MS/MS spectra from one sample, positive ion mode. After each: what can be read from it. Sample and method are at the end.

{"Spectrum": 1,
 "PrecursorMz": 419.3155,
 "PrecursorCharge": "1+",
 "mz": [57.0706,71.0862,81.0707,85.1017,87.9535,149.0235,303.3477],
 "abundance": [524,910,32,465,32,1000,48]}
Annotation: By mass alone: 149.0235 C8H5O3+, 85.1017 C6H13+, 71.0862 C5H11+. Possible markers: 149.0235 (phthalate). Retention time: 870 s.

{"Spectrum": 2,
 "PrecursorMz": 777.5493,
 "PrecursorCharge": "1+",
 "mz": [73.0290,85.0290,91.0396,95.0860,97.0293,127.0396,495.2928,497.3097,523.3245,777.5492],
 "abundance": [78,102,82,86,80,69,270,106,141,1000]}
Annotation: Ion formula probably C43H78NaO10+. Another ion of the same compound would help confirm this. Retention time: 870 s.
Annotated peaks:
- 73.0290 C3H5O2+
- 85.0290 C4H5O2+
- 91.0396 C3H7O3+
- 95.0860 C7H11+
- 97.0293 C5H5O2+
- 127.0396 C6H7O3+
- 497.3097 C25H46NaO8+
- 523.3245 C27H48NaO8+
- 777.5492 C43H78NaO10+ precursor

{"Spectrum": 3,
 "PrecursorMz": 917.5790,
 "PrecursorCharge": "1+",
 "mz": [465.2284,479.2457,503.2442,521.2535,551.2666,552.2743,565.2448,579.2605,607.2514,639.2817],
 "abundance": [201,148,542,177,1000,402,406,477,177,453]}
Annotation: Ion formula probably C56H77N4O7+. Retention time: 869 s.
Annotated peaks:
- 465.2284 C28H33O6+
- 503.2442 C31H35O6+
- 521.2535 C29H35N3O6+•
- 551.2666 C33H35N4O4+
- 552.2743 C33H36N4O4+•
- 565.2448 C33H33N4O5+
- 579.2605 C34H35N4O5+
- 639.2817 C36H39N4O7+
Chance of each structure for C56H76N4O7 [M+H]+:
- C=Cc1c(C)c2cc3nc(c4c5nc(cc6[nH]c(cc1[nH]2)c(C)c6CC)C(C)=C5C(=O)OC4(OC)C(=O)OC)C(CCC(=O)OCC=C(C)CCCC(C)CCCC(C)CCCC(C)C)C3C: 27%
- C=Cc1c2[nH]c(c1C)C=C1N=C(C(=C(O)C(=O)OC)C3=NC(=CC4=NC(=C2)C(C)=C4CC)C(C)=C3C(=O)OC)C(CCC(=O)OCC=C(C)CCCC(C)CCCC(C)CCCC(C)C)C1C: 4%
- something else: 69%

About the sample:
Source: Synechococcus elongatus PCC 6301
Mass spectrometer: Q Exactive HF
Material: cell pellet
Setting: shaking flask culture
Extract: 80% methanol
Dataset: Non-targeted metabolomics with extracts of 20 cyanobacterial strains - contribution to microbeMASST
